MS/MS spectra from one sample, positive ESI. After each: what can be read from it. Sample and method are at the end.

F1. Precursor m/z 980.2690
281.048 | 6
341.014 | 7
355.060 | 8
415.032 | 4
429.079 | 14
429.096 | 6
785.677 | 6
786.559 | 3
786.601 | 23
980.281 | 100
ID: Reads as siloxane background ion. A better scan would help confirm this. Confidence 0.86. Eluted at 9.7 min.

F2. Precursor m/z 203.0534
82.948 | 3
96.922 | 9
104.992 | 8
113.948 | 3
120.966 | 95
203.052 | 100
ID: Ion formula probably C6H12NaO6+. This ion alone may not settle the call. Eluted at 0.4 min.

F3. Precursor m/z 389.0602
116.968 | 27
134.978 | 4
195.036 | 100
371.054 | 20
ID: The ion at 195.036 would be the monomer if this is a proton-bound dimer. Formula: undetermined. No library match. Eluted at 2.0 min.

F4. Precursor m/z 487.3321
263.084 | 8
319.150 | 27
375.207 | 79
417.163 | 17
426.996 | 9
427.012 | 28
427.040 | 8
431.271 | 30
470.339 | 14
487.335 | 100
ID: Likely formula C30H47O3P ([M+H]+, ion C30H48O3P+). Likely class: Benzene and substituted derivatives. Confidence 0.78. Eluted at 5.1 min.
Assigned peaks: 375.207 C22H32O3P+ | 431.271 C26H40O3P+ | 487.335 precursor

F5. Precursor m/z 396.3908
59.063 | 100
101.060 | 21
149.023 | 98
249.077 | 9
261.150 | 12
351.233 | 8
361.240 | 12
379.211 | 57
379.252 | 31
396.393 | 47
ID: Formula: undetermined. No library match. Eluted at 14.9 min.

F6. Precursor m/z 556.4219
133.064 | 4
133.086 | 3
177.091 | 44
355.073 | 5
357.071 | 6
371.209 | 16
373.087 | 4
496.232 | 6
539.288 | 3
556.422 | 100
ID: Formula candidates: C31H58NO7+ 0.22. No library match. Eluted at 3.8 min.

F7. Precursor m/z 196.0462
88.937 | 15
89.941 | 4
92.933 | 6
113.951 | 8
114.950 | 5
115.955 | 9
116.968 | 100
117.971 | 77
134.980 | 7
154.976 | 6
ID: Reads as inorganic or metal-containing ion. Confidence 0.80. Eluted at 8.8 min.

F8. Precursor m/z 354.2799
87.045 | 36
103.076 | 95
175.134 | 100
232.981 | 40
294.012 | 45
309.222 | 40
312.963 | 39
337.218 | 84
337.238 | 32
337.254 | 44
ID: Neutral losses: NH3 to 337.254, C2H7N to 309.222. Low-mass fragments fit 87.045 C4H7O2+. Formula: undetermined. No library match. Eluted at 17.0 min.

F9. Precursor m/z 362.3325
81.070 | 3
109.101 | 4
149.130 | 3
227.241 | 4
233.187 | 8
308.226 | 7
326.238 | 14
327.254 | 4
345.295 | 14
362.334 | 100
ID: Low-mass fragments fit 109.101 C8H13+, 81.070 C6H9+. Formula: undetermined. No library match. Eluted at 4.6 min.

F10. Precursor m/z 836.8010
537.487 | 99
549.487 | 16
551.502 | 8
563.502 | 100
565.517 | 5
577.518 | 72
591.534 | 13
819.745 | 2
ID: Ion formula probably C53H106NO5+. Eluted at 10.5 min.

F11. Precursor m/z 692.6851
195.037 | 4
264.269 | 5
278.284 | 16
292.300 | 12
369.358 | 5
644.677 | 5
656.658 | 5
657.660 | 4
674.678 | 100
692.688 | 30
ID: Neutral losses: H2O to 674.678. Formula candidates: C45H90NO3+ 0.86. Top candidate: [M+H]+ of C45H89NO3. If C45H90NO3+: main product ions: 674.678 C45H88NO2+, 292.300 C20H38N+, 278.284 C19H36N+, 264.269 C18H34N+. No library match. Eluted at 9.5 min.

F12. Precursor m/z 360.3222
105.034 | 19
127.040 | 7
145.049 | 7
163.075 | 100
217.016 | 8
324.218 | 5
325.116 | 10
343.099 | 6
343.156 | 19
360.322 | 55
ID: Ion formula C22H43NNaO+; adduct and structure open. This ion alone may not settle the call. Some main peaks are unassigned, so the spectrum may be mixed. Eluted at 15.1 min.

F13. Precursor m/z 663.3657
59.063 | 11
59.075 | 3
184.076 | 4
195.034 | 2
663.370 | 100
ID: Ion formula probably C35H57N2O6P2+. This ion alone may not settle the call. Eluted at 5.3 min.

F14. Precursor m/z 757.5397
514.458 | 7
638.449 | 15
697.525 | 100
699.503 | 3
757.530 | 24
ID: Neutral losses: C2H4O2 to 697.525. Formula candidates: C49H73O6+ 0.11. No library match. Eluted at 5.3 min.

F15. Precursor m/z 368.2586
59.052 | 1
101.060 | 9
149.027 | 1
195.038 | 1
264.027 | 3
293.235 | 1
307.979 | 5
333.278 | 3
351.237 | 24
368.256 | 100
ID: Formula candidates: C21H38NO2S+ 0.12. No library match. Eluted at 16.1 min.

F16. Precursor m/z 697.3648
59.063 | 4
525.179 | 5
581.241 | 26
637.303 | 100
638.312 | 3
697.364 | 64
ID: Formula candidates: C32H57O16+ 0.17. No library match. Eluted at 2.8 min.

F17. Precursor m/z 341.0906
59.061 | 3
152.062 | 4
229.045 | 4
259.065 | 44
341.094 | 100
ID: Low-mass fragments fit 59.061 C2H7N2+. Formula candidates: C13H17N4O5S+ 0.34. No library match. Eluted at 16.9 min.

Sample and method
Organism or sample type: Homo sapiens
This injection: time: 3 months; clinical group: stopped therapy within 6 months due to arthralgia; material: serum; treatment: aromatase inhibitor therapy; method: positive mode
Title: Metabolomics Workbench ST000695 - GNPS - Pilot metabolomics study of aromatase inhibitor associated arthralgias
